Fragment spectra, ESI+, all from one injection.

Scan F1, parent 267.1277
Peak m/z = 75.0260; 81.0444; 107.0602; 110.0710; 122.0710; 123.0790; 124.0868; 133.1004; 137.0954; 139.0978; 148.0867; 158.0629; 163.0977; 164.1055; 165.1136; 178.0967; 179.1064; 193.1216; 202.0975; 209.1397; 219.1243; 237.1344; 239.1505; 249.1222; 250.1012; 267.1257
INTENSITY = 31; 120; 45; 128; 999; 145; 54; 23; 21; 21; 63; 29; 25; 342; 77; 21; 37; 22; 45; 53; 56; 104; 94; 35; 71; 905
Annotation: Formula candidates: C12H19N4OS+ (score 0.86, explains 84%). If right, neutral C12H18N4OS, [M+H]+. If C12H19N4OS+: fragments: 250.1012 C12H16N3OS+, 219.1243 C11H15N4O+, 209.1397 C10H17N4O+, 202.0975 C11H12N3O+, 165.1136 C8H13N4+, 148.0867 C8H10N3+, 124.0868 C6H10N3+, 122.0710 C6H8N3+, 110.0710 C5H8N3+, 107.0602 C6H7N2+, 81.0444 C4H5N2+. Retention time: 119 s.

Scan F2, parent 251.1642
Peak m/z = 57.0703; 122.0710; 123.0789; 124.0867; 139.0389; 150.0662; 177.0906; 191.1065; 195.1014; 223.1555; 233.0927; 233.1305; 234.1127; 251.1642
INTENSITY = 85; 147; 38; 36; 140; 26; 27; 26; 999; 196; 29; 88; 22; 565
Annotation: [M+H]+ of C15H22O3; a weak lead is 3,5-Di-Tert-Butyl-4-Hydroxybenzoic Acid, CC(C)(C)c1cc(C(=O)O)cc(C(C)(C)C)c1O or something close to it. Likely class: Benzene and substituted derivatives. Retention time: 246 s.
Chance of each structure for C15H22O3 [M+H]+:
0.27 3,5-Di-Tert-Butyl-4-Hydroxybenzoic Acid, CC(C)(C)c1cc(C(=O)O)cc(C(C)(C)C)c1O
0.73 something else
Peaks:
57.0703 C4H9+
139.0389 C7H7O3+
195.1014 C11H15O3+ loss of C4H8
251.1642 C15H23O3+ (precursor)

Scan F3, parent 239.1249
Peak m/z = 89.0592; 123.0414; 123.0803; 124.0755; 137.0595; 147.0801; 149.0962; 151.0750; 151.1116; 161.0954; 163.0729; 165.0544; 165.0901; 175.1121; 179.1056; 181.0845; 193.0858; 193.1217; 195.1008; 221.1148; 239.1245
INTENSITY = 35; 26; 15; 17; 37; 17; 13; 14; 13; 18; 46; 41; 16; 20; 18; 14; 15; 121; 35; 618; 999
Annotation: Ion C11H20NaO4+, likely [M+Na]+ of C11H20O4; structure open. Retention time: 260 s.
Peaks:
89.0592 C4H9O2+
123.0414 C5H8NaO2+
137.0595 C8H9O2+
163.0729 C8H12NaO2+ loss of C3H8O2
221.1148 C11H18NaO3+ loss of H2O
239.1245 C11H20NaO4+ (precursor)

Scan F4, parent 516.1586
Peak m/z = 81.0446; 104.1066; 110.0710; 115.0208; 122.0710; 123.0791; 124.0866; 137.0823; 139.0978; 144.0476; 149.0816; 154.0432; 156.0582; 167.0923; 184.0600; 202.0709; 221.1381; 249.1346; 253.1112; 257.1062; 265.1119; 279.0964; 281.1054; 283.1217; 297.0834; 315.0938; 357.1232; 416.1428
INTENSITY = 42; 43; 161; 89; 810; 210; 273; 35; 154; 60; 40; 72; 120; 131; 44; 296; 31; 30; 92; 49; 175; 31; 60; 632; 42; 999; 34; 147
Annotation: Small ions: 167.0923 C7H11N4O+, 139.0978 C6H11N4+, 124.0866 C6H10N3+, 122.0710 C6H8N3+, 110.0710 C5H8N3+. Retention time: 201 s.

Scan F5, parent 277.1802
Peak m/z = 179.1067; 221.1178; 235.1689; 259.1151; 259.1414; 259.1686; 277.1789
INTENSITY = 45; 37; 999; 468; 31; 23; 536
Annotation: Ion C17H25O3+, likely [M+H]+ of C17H24O3; structure open. Retention time: 178 s.
Chance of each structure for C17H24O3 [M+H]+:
0.09 (3,6-ditert-butyl-2-formylphenyl) acetate, CC(=O)Oc1c(C(C)(C)C)ccc(C(C)(C)C)c1C=O
0.04 (2,6-ditert-butyl-4-formylphenyl) acetate, CC(=O)Oc1c(C(C)(C)C)cc(C=O)cc1C(C)(C)C
0.03 CC(=O)OC=C1C=C(C(C)(C)C)C(=O)C(C(C)(C)C)=C1
0.84 something else
Peaks:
179.1067 C11H15O2+ loss of C6H10O
235.1689 C15H23O2+ loss of C2H2O
277.1789 C17H25O3+ (precursor)

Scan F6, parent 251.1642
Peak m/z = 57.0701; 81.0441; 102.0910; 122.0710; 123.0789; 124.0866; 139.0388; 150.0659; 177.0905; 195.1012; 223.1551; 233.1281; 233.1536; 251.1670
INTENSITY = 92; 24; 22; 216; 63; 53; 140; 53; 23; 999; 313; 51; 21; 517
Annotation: Neutral losses: C4H8 to 195.1012. Small ions: 139.0388 C7H7O3+, 57.0701 C4H9+. Retention time: 130 s.

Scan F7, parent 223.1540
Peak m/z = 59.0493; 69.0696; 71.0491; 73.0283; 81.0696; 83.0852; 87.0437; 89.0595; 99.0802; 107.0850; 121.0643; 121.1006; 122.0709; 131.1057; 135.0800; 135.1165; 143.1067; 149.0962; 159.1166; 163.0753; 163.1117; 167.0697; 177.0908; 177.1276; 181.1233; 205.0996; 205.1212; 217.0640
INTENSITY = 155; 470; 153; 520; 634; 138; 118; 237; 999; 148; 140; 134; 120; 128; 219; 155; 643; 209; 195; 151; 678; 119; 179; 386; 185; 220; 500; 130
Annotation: Ion C10H23O5+, likely [M+H]+ of C10H22O5; structure open. Retention time: 252 s.
Peaks:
59.0493 C3H7O+
69.0696 C5H9+
71.0491 C4H7O+
73.0283 C3H5O2+
81.0696 C6H9+
83.0852 C6H11+
87.0437 C4H7O2+
89.0595 C4H9O2+
99.0802 C6H11O+
107.0850 C8H11+
121.0643 C8H9O+
121.1006 C9H13+
131.1057 C7H15O2+ loss of C3H8O3
135.0800 C9H11O+ loss of CH12O4
143.1067 C8H15O2+ loss of C2H8O3

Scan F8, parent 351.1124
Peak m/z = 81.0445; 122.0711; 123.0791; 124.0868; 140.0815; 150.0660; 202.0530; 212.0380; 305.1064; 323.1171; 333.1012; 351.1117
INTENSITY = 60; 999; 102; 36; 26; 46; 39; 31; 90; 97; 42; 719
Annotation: Tentative composition C15H19N4O4S+. Retention time: 176 s.
Peaks:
81.0445 C4H5N2+
122.0711 C6H8N3+
123.0791 C6H9N3+•
150.0660 C7H8N3O+
305.1064 C14H17N4O2S+ loss of CH2O2
323.1171 C14H19N4O3S+ loss of CO
333.1012 C15H17N4O3S+ loss of H2O
351.1117 C15H19N4O4S+ (precursor)

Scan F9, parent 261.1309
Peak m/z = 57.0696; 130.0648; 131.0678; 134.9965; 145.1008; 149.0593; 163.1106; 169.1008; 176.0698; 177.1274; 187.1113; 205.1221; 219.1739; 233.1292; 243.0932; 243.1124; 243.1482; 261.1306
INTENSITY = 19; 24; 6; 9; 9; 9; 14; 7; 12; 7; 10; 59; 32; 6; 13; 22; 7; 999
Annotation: Ion formula C10H22NaO6+; adduct and structure open. Another ion of the same compound would help confirm this. Retention time: 171 s.

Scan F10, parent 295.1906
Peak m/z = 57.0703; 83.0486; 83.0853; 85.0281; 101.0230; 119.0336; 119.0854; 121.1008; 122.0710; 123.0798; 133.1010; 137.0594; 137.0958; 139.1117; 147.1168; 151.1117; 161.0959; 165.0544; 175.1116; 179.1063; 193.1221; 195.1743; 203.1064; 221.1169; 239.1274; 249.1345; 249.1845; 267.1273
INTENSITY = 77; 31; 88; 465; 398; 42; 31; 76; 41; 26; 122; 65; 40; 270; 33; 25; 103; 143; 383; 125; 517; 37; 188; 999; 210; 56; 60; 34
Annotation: Ion C17H27O4+, likely [M+H]+ of C17H26O4; structure open. Retention time: 92 s.
Peaks:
57.0703 C4H9+
83.0853 C6H11+
85.0281 C4H5O2+
101.0230 C4H5O3+
119.0336 C4H7O4+
121.1008 C9H13+
133.1010 C10H13+
137.0594 C8H9O2+
137.0958 C9H13O+
139.1117 C9H15O+
161.0959 C11H13O+
165.0544 C9H9O3+
175.1116 C12H15O+
179.1063 C11H15O2+
193.1221 C12H17O2+
221.1169 C13H17O3+ loss of C4H10O
239.1274 C13H19O4+ loss of C4H8
249.1845 C16H25O2+ loss of CH2O2

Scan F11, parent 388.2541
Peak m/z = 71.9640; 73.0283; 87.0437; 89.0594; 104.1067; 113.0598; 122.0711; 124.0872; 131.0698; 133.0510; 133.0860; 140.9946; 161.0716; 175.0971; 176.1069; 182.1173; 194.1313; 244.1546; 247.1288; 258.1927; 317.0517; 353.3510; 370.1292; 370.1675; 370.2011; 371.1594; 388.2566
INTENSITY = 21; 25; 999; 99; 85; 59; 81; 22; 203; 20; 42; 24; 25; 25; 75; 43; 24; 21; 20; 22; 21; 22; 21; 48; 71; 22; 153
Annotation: Tentatively Octaethylene glycol, OCCOCCOCCOCCOCCOCCOCCOCCO (C16H34O9, [M+NH4]+). Retention time: 245 s.
Chance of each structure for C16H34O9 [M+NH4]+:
0.61 Octaethylene glycol, OCCOCCOCCOCCOCCOCCOCCOCCO
0.39 something else
Peaks:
87.0437 C4H7O2+
89.0594 C4H9O2+
113.0598 C6H9O2+
131.0698 C6H11O3+
133.0860 C6H13O3+
176.1069 C11H14NO+
182.1173 C10H16NO2+
388.2566 C16H38NO9+ (precursor)

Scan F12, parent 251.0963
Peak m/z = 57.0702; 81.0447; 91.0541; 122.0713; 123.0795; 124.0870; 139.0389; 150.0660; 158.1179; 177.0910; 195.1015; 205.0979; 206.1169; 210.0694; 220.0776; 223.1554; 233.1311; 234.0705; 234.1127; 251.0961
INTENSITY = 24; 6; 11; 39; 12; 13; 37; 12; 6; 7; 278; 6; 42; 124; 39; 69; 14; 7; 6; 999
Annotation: Small ions: 122.0713 C6H8N3+, 57.0702 C4H9+. Retention time: 211 s.

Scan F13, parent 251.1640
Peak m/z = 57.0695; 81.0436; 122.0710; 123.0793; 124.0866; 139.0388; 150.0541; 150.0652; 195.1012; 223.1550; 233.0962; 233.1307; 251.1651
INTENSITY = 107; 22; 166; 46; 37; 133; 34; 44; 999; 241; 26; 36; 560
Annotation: Tentative composition C15H23O3+. The call may need more than this one scan. Retention time: 188 s.
Chance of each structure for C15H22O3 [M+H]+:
0.20 3,5-Di-Tert-Butyl-4-Hydroxybenzoic Acid, CC(C)(C)c1cc(C(=O)O)cc(C(C)(C)C)c1O
0.80 something else
Peaks:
57.0695 C4H9+
139.0388 C7H7O3+
195.1012 C11H15O3+ loss of C4H8
251.1651 C15H23O3+ (precursor)

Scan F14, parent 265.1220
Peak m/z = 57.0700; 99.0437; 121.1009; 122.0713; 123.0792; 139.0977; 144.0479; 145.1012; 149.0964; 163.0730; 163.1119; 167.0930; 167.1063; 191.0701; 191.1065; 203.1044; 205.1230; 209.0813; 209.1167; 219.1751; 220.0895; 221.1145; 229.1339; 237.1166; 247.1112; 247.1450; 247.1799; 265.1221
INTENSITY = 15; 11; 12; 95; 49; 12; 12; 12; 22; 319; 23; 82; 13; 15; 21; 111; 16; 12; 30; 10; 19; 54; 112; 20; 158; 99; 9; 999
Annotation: Tentative composition C10H21N2O4S+. The call may need more than this one scan. Retention time: 248 s.

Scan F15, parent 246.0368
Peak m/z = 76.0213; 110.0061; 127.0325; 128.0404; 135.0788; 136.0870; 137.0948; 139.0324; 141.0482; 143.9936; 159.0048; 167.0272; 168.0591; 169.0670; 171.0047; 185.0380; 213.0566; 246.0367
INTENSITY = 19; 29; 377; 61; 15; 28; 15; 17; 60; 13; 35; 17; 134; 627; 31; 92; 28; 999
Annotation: Formula candidates: C8H12N3O2S2+ (score 0.26, explains 98%). Retention time: 84 s.

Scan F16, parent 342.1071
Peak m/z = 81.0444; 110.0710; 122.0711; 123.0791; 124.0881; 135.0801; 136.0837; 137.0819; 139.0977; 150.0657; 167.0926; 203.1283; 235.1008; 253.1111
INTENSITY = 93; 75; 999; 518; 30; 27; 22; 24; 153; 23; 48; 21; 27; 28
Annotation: Small ions: 139.0977 C6H11N4+, 122.0711 C6H8N3+, 110.0710 C5H8N3+, 81.0444 C4H5N2+. Retention time: 208 s.

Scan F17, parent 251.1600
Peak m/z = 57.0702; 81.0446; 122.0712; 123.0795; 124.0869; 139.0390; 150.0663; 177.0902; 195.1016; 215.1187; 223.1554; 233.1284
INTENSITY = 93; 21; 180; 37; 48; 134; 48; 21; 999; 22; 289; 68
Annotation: Small ions: 122.0712 C6H8N3+, 57.0702 C4H9+. Retention time: 138 s.

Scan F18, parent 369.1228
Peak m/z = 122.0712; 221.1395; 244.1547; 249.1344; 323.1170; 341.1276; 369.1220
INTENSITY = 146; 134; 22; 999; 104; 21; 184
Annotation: Neutral losses: CH2O2 to 323.1170. Formula candidates: C15H21N4O5S+ (score 0.77, explains 95%). If right, neutral C15H20N4O5S, [M+H]+. If C15H21N4O5S+: assigned ions: 323.1170 C14H19N4O3S+, 249.1344 C12H17N4O2+, 221.1395 C11H17N4O+, 122.0712 C6H8N3+. Retention time: 116 s.

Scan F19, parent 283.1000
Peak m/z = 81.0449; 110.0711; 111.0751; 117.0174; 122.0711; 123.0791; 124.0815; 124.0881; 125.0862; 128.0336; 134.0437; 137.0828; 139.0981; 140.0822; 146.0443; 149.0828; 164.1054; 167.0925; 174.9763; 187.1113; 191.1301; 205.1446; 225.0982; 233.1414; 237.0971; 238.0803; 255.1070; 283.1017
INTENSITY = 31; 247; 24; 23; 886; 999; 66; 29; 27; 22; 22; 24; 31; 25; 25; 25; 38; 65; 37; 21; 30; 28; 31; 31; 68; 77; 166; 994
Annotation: Small ions: 167.0925 C7H11N4O+, 122.0711 C6H8N3+, 110.0711 C5H8N3+. Retention time: 118 s.

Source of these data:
Organism or sample type: Ostreopsis
Mass spectrometer: LTQ Orbitrap Elite
Extract: PPL solid phase extraction at pH 8
Material: culture supernatant
Dataset: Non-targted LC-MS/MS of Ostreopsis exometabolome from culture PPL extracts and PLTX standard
